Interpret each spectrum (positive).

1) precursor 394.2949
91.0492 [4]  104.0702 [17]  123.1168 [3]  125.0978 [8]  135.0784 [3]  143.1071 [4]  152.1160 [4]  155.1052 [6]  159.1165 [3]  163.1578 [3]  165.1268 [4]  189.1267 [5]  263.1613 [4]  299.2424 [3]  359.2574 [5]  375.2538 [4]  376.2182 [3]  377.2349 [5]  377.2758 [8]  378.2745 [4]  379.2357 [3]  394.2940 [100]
Ion formula probably C23H40NO4+. Eluted at 295 s.

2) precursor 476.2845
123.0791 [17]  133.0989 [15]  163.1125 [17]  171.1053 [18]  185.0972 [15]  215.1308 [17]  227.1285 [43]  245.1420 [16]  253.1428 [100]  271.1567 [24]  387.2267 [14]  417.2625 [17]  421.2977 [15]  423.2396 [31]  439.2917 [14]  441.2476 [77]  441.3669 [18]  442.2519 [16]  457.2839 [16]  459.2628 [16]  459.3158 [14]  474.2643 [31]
Mass differences fit H2O + NH3 to 441.2476. By mass alone: 163.1125 C11H15O+. Formula: undetermined. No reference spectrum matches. Eluted at 296 s.

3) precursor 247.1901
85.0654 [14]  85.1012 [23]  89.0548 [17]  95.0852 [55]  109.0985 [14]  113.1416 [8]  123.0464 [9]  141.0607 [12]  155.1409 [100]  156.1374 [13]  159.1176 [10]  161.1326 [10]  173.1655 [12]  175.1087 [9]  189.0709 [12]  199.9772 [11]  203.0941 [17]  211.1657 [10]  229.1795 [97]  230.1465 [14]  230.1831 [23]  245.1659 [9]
The ion is C13H27O4+. Eluted at 316 s.

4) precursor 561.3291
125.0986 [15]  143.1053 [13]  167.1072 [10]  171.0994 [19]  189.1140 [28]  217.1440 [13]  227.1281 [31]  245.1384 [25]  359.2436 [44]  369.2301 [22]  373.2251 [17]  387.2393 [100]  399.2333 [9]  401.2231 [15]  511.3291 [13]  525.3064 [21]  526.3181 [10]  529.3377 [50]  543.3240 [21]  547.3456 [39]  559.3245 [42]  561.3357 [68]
Formula: undetermined. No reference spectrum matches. Eluted at 317 s.

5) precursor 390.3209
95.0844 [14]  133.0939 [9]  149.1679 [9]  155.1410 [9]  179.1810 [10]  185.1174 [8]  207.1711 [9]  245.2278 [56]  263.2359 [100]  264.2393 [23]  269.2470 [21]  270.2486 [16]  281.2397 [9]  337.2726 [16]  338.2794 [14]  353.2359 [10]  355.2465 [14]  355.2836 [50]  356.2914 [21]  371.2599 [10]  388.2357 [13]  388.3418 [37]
Ion formula probably C21H44NO5+. Eluted at 358 s.

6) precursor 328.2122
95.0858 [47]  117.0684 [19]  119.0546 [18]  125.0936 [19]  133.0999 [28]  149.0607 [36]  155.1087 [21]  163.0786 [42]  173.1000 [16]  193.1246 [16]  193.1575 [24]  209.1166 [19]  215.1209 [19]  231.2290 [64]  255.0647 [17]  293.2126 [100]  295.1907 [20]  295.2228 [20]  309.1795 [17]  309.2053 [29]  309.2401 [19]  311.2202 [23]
Ion formula probably C17H30NO5+. Some main peaks are unassigned, so the spectrum may be mixed. Eluted at 359 s.

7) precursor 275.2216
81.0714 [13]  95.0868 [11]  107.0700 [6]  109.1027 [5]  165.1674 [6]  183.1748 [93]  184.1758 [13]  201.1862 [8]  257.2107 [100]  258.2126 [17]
A weak lead: MG 12:0, C15H30O4, [M+H]+. This scan alone may not settle the call. Estimated probability 0.57. Eluted at 361 s.
Peak assignments: m/z 107.0700 C4H11O3+; m/z 183.1748 C12H23O+; m/z 201.1862 C12H25O2+; m/z 257.2107 C15H29O3+

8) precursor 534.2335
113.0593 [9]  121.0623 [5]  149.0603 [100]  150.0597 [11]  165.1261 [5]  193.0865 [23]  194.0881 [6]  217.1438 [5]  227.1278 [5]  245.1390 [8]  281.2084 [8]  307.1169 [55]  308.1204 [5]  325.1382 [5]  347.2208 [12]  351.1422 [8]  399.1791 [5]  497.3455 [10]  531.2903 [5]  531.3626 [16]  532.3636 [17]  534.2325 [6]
Ion C27H36NO10+, likely [M+NH4]+ of C27H32O10; structure open. Class: Benzene and substituted derivatives. Estimated probability 0.88. Eluted at 363 s.
Structure candidates for C27H32O10 [M+NH4]+, most likely first: 0.20 O=C(CCCC(=O)OCCOCCOC(=O)c1ccccc1)OCCOCCOC(=O)c1ccccc1 (in silico); 0.80 other
Peak assignments: m/z 113.0593 C6H9O2+; m/z 149.0603 C9H9O2+; m/z 193.0865 C11H13O3+; m/z 217.1438 C11H21O4+; m/z 227.1278 C12H19O4+; m/z 245.1390 C12H21O5+; m/z 307.1169 C16H19O6+; m/z 347.2208 C21H31O4+; m/z 399.1791 C23H27O6+; m/z 534.2325 C27H36NO10+ precursor

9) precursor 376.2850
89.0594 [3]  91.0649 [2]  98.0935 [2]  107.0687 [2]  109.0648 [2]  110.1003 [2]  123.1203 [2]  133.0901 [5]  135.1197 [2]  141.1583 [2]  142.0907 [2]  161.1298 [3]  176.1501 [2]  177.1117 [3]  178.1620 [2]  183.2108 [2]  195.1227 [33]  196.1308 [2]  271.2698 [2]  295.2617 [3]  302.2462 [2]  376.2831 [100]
By mass alone: 109.0648 C7H9O+, 89.0594 C4H9O2+. Formula: undetermined. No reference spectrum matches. Eluted at 427 s.

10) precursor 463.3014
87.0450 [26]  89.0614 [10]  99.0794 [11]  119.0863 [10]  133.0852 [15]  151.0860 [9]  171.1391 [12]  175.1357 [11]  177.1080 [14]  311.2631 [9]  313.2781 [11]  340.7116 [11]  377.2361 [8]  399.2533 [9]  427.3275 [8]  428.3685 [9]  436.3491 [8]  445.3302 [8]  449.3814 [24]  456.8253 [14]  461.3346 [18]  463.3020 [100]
By mass alone: 119.0863 C9H11+. Formula: undetermined. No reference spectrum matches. Eluted at 464 s.

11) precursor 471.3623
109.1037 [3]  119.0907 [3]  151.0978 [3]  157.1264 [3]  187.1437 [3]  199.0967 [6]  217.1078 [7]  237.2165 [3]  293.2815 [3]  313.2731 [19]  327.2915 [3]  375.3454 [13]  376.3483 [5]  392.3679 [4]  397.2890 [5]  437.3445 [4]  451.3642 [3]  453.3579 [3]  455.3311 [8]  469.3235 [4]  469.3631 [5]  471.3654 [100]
By mass alone: 151.0978 C7H11N4+. Formula: undetermined. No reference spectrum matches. Eluted at 466 s.

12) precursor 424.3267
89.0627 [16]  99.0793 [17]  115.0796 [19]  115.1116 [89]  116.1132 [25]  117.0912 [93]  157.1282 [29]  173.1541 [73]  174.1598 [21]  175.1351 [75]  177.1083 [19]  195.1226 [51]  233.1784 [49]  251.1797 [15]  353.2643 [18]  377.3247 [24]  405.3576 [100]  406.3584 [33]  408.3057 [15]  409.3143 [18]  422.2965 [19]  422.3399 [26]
By mass alone: 173.1541 C10H21O2+, 117.0912 C6H13O2+. Formula: undetermined. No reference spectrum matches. Eluted at 467 s.

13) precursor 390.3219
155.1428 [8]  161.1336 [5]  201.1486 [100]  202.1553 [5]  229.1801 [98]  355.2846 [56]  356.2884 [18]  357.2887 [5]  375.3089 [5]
Ion formula probably C21H44NO5+. This scan alone may not settle the call. Estimated probability 0.81. Eluted at 470 s.
Peak assignments: m/z 155.1428 C10H19O+; m/z 161.1336 C12H17+; m/z 201.1486 C11H21O3+; m/z 229.1801 C13H25O3+; m/z 355.2846 C21H39O4+

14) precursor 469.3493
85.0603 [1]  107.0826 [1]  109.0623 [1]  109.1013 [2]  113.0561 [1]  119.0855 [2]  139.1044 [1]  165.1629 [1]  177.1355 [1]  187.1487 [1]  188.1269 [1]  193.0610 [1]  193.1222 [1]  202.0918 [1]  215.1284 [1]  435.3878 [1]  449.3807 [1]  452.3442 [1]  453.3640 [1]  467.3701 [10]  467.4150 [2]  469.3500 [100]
By mass alone: 119.0855 C9H11+, 109.1013 C8H13+. Formula: undetermined. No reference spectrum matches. Eluted at 510 s.

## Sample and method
Organism listed for the study: Homo sapiens
Instrument: maXis
Preparation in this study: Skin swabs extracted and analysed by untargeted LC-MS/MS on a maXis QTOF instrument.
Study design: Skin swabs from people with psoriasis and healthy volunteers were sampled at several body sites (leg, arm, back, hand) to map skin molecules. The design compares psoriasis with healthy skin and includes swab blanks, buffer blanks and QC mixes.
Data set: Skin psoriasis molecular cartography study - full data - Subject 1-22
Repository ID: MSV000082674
